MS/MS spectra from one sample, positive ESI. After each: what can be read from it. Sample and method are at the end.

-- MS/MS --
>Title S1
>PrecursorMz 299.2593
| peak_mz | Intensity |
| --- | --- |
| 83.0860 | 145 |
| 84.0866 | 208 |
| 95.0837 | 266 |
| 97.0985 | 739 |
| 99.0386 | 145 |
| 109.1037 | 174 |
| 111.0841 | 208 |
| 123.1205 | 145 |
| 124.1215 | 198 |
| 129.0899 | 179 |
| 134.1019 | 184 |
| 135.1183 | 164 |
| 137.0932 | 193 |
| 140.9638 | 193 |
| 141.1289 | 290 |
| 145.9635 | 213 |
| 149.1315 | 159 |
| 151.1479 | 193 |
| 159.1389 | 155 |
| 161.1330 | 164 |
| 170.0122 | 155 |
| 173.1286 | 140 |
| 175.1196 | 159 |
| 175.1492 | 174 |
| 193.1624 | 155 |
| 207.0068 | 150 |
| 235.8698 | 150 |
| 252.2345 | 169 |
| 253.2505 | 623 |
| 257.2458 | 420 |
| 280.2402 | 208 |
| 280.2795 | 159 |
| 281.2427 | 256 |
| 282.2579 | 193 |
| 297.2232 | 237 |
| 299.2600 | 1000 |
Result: Ion formula probably C18H35O3+. Some main peaks are unassigned, so the spectrum may be mixed. Retention 11.9 min.

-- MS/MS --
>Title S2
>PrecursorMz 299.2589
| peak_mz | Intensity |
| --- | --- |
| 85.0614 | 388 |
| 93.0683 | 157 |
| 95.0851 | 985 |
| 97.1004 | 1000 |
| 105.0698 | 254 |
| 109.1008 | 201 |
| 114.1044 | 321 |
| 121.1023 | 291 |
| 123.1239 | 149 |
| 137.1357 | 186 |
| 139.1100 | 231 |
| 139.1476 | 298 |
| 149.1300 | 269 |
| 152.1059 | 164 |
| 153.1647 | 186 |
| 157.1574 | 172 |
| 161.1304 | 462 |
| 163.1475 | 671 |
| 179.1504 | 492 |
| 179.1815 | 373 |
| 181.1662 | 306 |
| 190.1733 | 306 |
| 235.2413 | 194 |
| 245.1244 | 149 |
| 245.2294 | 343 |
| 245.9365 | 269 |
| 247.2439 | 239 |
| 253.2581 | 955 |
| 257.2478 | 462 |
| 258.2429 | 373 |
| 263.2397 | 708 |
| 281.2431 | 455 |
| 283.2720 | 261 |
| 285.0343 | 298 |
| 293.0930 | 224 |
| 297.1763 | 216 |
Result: Mass differences fit C2H2O to 257.2478. Small ions: 153.1647 C11H21+, 139.1476 C10H19+, 109.1008 C8H13+, 97.1004 C7H13+, 95.0851 C7H11+. Retention 11.9 min.

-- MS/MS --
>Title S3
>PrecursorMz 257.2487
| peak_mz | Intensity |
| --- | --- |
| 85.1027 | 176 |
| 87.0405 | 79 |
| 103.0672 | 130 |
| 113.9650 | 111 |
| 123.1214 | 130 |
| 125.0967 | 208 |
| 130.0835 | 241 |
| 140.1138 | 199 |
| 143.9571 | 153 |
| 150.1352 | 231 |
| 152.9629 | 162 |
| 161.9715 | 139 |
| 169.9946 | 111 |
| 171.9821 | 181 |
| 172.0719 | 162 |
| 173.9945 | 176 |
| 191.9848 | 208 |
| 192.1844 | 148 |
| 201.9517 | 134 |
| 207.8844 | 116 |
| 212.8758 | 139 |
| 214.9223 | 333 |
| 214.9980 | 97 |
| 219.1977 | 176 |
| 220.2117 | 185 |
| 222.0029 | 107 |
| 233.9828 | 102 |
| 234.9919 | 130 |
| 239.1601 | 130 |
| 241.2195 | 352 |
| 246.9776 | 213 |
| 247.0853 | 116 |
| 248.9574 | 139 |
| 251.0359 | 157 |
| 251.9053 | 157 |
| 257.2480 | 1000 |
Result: Ion formula probably C16H33O2+. This scan alone may not settle the call. Some main peaks are unassigned, so the spectrum may be mixed. Retention 11.1 min.

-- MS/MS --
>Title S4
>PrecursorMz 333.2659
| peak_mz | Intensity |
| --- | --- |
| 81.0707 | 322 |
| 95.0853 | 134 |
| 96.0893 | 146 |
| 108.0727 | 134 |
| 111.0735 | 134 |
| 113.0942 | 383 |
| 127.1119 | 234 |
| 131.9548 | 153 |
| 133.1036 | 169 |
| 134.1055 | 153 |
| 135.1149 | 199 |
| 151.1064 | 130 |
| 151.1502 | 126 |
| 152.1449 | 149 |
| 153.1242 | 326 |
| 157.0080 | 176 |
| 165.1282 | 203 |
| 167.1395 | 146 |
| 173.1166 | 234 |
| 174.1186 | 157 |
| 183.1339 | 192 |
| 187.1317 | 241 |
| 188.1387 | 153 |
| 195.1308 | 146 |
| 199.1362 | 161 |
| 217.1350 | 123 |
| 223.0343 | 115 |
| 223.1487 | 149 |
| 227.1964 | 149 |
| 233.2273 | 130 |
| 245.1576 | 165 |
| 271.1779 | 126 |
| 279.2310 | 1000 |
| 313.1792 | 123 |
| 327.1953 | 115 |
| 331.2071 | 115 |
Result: Small ions: 95.0853 C7H11+, 81.0707 C6H9+. Retention 11.6 min.

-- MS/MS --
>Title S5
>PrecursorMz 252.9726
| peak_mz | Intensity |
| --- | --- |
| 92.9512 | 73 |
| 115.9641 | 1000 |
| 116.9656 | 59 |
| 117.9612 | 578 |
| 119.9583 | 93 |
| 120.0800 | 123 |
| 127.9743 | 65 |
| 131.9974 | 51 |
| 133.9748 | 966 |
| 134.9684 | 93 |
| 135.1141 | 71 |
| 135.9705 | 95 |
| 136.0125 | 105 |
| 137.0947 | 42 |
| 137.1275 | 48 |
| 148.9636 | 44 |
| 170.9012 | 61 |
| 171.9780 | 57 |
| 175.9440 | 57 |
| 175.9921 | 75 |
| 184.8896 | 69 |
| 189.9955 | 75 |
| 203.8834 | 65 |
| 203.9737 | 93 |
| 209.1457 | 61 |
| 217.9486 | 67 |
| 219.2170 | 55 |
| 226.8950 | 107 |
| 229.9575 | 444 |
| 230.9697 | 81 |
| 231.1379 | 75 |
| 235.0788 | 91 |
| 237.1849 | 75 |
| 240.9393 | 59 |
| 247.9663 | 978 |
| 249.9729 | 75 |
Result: Likely inorganic or metal-containing ion. Retention 12.2 min.

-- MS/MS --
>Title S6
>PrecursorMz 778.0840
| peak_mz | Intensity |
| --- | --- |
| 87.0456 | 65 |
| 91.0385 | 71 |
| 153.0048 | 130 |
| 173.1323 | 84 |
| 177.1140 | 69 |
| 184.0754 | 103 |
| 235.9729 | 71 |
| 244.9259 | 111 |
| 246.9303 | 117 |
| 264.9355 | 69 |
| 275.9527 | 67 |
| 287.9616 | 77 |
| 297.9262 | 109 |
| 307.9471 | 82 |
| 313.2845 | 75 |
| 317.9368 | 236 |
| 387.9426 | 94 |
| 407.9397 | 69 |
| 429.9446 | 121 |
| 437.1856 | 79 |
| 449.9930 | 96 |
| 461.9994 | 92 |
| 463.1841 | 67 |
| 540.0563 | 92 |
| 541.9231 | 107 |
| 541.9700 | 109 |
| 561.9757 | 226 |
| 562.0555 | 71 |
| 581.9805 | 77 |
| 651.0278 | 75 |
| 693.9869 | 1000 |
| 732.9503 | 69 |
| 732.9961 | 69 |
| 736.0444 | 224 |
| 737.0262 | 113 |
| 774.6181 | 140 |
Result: Small ions: 173.1323 C13H17+, 91.0385 C3H7O3+. Retention 11.7 min.

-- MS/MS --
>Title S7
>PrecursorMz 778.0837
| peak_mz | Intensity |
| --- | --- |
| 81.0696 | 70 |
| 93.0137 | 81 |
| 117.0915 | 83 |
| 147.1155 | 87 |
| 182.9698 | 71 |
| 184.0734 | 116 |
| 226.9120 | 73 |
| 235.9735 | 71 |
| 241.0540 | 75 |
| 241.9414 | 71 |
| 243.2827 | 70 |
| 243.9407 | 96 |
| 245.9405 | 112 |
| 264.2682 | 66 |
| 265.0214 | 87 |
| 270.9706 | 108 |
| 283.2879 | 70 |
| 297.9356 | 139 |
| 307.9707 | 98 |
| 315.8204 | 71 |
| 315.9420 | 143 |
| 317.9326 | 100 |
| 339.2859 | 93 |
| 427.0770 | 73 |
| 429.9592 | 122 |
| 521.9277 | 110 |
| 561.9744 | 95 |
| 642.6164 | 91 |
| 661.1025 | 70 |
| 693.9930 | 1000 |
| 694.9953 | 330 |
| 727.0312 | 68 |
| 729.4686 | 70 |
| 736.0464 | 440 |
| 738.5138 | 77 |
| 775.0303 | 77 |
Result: Small ions: 117.0915 C6H13O2+, 81.0696 C6H9+. Retention 11.9 min.

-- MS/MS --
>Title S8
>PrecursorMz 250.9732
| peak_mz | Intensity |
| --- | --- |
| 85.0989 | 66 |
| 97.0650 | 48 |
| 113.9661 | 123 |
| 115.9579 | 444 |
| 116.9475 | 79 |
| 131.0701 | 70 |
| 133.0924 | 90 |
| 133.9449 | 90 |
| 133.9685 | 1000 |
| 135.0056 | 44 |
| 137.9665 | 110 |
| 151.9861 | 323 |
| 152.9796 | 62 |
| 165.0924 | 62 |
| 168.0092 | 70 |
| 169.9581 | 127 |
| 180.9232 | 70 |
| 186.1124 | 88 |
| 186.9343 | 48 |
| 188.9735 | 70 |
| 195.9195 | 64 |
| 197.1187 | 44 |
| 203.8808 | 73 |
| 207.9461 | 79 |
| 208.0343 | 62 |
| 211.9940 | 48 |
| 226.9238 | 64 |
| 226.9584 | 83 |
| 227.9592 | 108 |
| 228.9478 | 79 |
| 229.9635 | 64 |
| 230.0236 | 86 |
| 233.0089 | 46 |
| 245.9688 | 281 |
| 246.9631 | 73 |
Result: Likely inorganic or metal-containing ion. This scan alone may not settle the call. Retention 11.2 min.

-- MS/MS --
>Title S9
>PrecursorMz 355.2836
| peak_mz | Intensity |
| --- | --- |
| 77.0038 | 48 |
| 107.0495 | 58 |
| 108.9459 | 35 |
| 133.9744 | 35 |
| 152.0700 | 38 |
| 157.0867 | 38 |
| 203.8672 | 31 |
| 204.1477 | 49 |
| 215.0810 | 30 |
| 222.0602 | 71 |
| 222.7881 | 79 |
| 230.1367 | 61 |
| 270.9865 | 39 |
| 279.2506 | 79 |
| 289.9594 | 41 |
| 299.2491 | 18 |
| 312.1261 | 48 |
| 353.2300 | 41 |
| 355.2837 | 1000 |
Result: Ion formula probably C21H39O4+. This scan alone may not settle the call. Retention 12.0 min.

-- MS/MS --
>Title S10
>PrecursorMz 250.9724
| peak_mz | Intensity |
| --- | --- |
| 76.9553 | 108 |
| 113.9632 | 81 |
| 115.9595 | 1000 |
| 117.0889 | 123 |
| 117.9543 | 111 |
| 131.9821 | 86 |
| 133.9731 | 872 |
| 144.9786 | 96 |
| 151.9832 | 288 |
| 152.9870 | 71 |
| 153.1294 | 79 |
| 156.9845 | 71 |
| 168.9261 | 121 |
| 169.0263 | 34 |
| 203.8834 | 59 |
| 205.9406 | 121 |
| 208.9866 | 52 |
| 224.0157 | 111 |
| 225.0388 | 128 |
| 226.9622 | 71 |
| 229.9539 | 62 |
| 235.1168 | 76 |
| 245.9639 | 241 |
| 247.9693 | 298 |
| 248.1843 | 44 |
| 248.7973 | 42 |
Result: Likely inorganic or metal-containing ion. This scan alone may not settle the call. Retention 12.2 min.

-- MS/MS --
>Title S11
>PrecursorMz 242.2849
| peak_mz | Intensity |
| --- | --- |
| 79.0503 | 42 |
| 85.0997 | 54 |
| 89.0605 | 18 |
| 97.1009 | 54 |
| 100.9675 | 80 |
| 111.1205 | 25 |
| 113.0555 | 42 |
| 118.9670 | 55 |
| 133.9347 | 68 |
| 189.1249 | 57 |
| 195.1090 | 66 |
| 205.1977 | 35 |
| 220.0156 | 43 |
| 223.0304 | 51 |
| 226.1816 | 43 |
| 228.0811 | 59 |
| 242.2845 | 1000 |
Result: Ion formula probably C16H36N+. Retention 11.6 min.

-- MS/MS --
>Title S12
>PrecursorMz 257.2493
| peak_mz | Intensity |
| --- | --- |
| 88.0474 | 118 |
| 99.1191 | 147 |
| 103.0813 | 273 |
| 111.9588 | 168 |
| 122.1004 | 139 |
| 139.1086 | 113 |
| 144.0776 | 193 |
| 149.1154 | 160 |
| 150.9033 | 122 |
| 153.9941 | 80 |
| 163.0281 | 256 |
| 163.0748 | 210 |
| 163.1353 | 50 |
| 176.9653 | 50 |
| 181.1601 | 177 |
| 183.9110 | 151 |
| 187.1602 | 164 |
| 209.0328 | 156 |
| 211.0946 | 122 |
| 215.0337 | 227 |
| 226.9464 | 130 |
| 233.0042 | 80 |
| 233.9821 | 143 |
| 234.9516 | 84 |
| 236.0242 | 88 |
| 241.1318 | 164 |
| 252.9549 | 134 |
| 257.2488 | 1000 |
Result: Ion formula probably C16H33O2+. This scan alone may not settle the call. Some main peaks are unassigned, so the spectrum may be mixed. Retention 11.2 min.

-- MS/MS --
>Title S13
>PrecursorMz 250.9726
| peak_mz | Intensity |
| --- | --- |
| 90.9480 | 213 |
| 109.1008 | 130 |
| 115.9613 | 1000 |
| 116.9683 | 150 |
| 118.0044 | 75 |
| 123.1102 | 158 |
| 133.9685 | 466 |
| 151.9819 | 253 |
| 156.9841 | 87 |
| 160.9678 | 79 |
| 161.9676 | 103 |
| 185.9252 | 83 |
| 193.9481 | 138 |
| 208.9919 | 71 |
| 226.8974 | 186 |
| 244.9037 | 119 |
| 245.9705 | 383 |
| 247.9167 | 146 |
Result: Likely inorganic or metal-containing ion. This scan alone may not settle the call. Retention 12.2 min.

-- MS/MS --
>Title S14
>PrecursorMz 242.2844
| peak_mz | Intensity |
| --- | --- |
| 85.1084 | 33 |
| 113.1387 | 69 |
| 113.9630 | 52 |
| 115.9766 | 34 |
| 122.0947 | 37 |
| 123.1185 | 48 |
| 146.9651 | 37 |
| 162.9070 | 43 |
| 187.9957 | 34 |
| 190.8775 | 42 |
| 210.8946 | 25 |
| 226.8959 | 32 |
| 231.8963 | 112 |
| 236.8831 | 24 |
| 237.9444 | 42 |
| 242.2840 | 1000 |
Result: Ion formula probably C16H36N+. Retention 12.1 min.

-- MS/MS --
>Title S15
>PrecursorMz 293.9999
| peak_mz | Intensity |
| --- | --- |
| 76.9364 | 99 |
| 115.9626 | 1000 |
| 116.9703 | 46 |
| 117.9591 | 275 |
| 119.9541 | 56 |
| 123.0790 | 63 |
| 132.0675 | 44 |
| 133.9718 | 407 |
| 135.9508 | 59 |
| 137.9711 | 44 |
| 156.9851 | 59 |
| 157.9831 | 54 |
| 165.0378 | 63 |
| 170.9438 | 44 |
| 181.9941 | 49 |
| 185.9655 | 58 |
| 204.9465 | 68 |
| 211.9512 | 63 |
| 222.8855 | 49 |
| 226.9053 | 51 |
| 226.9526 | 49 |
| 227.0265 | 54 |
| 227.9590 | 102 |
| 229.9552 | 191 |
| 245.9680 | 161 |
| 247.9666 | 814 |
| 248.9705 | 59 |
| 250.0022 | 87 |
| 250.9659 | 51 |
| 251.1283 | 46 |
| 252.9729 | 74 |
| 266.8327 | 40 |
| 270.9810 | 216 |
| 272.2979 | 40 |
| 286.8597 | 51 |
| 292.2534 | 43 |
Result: Likely inorganic or metal-containing ion. Retention 12.2 min.

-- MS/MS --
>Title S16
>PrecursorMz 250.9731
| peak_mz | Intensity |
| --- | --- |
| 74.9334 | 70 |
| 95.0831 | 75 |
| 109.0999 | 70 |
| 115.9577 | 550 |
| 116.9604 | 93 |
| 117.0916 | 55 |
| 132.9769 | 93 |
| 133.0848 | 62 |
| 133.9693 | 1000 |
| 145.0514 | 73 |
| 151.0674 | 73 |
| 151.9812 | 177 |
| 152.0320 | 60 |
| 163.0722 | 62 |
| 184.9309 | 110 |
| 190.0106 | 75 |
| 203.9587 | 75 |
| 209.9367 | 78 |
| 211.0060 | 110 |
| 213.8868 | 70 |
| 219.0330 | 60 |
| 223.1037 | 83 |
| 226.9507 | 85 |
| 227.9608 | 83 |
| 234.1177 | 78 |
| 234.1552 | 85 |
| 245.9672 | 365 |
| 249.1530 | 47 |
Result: Likely inorganic or metal-containing ion. Retention 11.5 min.

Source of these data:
MS platform: maXis
Study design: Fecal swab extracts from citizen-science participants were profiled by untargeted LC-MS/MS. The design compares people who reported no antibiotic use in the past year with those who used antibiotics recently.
Run type: blank
Method: RP C18 LC-MS/MS positive, maXis qTOF
Dataset: AMG 500 antibiotics 09222016
Tags: Fecal, American Gut, antibiotic
Accession: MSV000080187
